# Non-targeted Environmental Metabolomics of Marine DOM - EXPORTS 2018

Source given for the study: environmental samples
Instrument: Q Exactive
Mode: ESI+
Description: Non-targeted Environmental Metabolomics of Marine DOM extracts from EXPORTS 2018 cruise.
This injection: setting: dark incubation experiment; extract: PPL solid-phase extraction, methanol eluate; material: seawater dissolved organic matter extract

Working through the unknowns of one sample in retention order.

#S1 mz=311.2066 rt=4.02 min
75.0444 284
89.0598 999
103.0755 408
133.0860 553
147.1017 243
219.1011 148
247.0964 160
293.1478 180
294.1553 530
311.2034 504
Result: Small ions: 147.1017 C7H15O3+, 133.0860 C6H13O3+, 103.0755 C5H11O2+, 89.0598 C4H9O2+, 75.0444 C3H7O2+.

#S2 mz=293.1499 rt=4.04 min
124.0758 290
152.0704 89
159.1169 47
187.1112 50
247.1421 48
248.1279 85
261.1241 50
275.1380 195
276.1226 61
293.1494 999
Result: C15H21N2O4+; most likely C15H20N2O4 as [M+H]+. No structure assigned.
Peaks:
124.0758 C7H10NO+
152.0704 C8H10NO2+
159.1169 C12H15+
187.1112 C13H15O+
248.1279 C14H18NO3+ (CH3NO lost)
261.1241 C14H17N2O3+ (CH4O lost)
276.1226 C15H18NO4+ (NH3 lost)
293.1494 precursor

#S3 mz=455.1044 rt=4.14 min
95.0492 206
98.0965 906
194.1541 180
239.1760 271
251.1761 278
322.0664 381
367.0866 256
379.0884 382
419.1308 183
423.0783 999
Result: Precursor loses CH4O to 423.0783. Small ions: 98.0965 C6H12N+, 95.0492 C6H7O+.

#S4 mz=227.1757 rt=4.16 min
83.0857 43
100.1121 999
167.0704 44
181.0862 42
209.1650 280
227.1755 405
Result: C12H23N2O2+; most likely C12H22N2O2 as [M+H]+. No structure assigned.
Peaks:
83.0857 C6H11+
100.1121 C6H14N+
209.1650 C12H21N2O+ (H2O lost)
227.1755 precursor
Possible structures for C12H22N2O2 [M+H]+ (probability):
1,8-diazacyclotetradecane-2,7-dione, O=C1CCCCC(=O)NCCCCCCN1: 0.47
not listed: 0.53

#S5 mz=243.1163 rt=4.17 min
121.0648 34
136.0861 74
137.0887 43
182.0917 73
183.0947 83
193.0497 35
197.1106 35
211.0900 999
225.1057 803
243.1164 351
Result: C11H19N2O2S+; most likely C11H18N2O2S as [M+H]+. No structure assigned.
Peaks:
183.0947 C9H15N2S+ (C2H4O2 lost)
211.0900 C10H15N2OS+ (CH4O lost)
225.1057 C11H17N2OS+ (H2O lost)
243.1164 precursor

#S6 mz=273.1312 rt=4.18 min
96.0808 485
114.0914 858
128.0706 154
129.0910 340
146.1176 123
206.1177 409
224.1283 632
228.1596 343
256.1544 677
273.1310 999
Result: Best ion formula, uncertain: C11H22NaO6+. Another ion of the same compound would help confirm this. Much of the strong signal is not assigned to this ion.

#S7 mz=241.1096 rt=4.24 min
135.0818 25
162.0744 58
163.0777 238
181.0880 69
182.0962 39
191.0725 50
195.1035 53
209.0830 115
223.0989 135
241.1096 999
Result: Precursor loses H2O to 223.0989, CH4O to 209.0830, CH2O2 to 195.1035, C2H4O2 to 181.0880.

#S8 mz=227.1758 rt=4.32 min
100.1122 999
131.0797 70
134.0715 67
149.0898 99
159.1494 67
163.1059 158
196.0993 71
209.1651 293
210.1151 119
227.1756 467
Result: [M+H]+ of C12H22N2O2; best candidate, uncertain: N-(6-acetamidohexyl)but-2-enamide, CC=CC(=O)NCCCCCCNC(C)=O. This scan alone may not settle the call.
Peaks:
100.1122 C6H14N+
159.1494 C8H19N2O+ (C4H4O lost)
209.1651 C12H21N2O+ (H2O lost)
227.1756 precursor
Possible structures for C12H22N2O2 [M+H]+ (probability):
N-(6-acetamidohexyl)but-2-enamide, CC=CC(=O)NCCCCCCNC(C)=O: 0.56
N-(6-acetamidohexyl)-2-methylprop-2-enamide, C=C(C)C(=O)NCCCCCCNC(C)=O: 0.11
not listed: 0.33
